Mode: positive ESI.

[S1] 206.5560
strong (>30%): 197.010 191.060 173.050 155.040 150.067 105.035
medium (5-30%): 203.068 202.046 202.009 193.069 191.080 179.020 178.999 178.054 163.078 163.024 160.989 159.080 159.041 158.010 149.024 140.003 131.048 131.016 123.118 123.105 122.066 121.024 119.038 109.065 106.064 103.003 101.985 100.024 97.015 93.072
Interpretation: Unknown. RT = 254 s

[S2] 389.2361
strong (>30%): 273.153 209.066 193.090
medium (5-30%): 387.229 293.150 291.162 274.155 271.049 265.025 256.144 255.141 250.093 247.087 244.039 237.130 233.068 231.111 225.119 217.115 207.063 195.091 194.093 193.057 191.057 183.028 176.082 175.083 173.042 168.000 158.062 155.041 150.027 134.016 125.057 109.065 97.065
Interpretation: Fragments with one fitting formula: 109.065 C7H9O+, 97.065 C6H9O+. RT = 256 s

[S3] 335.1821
strong (>30%): 335.184 [C17H28NaO5+ (precursor)] 149.058 [C9H9O2+] 105.033 [C7H5O+]
medium (5-30%): 295.006 284.027 279.154 274.899 258.077 249.943 247.091 235.093 [C11H16NaO4+] 227.100 209.112 197.060 187.024 175.057 [C5H12NaO5+] 168.016 167.070 [C9H11O3+] 164.066 160.998 159.117 [C12H15+] 156.090 151.061 150.060 144.058 135.081 [C9H11O+] 129.107 129.071 126.098 123.080 [C8H11O+] 123.056 121.067 112.918 108.052 106.057 106.036
Interpretation: Tentative composition C17H28NaO5+. This ion alone may not settle the call. Confidence 0.84. RT = 270 s

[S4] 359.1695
strong (>30%): 163.074 [C10H11O2+] 105.035
medium (5-30%): 343.163 341.127 323.114 311.056 308.132 278.142 262.067 237.056 221.236 198.051 [C7H8N3O4+] 190.950 190.193 158.992 154.929 147.029 106.037
weak (<5%): 357.272 355.219 325.188 306.286 305.242 290.219 285.841 282.950 258.141 235.169 [C15H23O2+] 233.070 [C15H9N2O+] 217.034 [C9H5N4O3+] 179.071 149.017 145.104 133.107 [C4H13N4O+] 125.097 86.061 [C4H8NO+]
Interpretation: Likely formula C18H22N4O4 ([M+H]+, ion C18H23N4O4+). A better scan would help confirm this. Confidence 0.72. RT = 379 s

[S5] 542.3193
strong (>30%): 483.248 [C23H41NaO7P+ (loss of C3H9N)]
medium (5-30%): 542.316 [C26H50NNaO7P+ (precursor)] 484.255 373.223 337.278 337.102 146.983 104.108 86.098
weak (<5%): 526.325 487.283 480.136 453.222 429.199 [C19H35NaO7P+] 422.176 391.231 360.258 359.126 355.238 338.276 337.198 322.237 280.149 278.227 262.153 231.131 225.076 200.976 199.180 185.080 166.947 161.053 149.137 134.106 105.042 83.092
Interpretation: Tentatively the lipid LPC 18:2 (C26H50NO7P, [M+Na]+). Confidence 0.57. RT = 390 s

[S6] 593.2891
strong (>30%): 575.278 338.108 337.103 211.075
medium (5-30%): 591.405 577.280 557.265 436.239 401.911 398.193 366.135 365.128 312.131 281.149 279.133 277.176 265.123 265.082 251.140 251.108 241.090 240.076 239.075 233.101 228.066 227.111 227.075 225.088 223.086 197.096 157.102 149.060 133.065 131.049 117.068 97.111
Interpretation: Losses from the precursor: H2O to 575.278. RT = 394 s

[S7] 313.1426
strong (>30%): 149.059 [C9H9O2+] 105.033 [C7H5O+]
medium (5-30%): 242.087 241.086 [C15H13O3+ (loss of C4H8O)] 211.074 [C14H11O2+] 205.124 198.066 [C13H10O2+•] 170.074 150.065 149.134 144.093 143.084 133.068 131.084 131.051 129.067 128.063 116.062 107.050 [C7H7O+] 95.046 81.070 [C6H9+] 77.038 [C6H5+]
weak (<5%): 311.212 246.119 226.094 215.023 165.130 151.121 141.068 135.116 135.081 [C9H11O+] 129.093 106.037 105.126 95.086 [C7H11+] 90.048
Interpretation: Likely formula C19H20O4 ([M+H]+, ion C19H21O4+). Confidence 0.77. RT = 398 s

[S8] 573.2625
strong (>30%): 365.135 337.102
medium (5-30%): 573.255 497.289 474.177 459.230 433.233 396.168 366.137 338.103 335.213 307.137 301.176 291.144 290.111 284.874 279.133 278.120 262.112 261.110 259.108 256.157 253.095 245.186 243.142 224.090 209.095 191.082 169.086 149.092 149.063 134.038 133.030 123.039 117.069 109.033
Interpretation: Fragments with one fitting formula: 117.069 C9H9+. RT = 402 s

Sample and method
Organism: Homo sapiens
Acquired on: maXis
Study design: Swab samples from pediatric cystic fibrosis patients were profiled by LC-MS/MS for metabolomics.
Clinical group: pediatric cystic fibrosis
Method: maXis LC-MS/MS
Dataset: Pediatric CF samples
MassIVE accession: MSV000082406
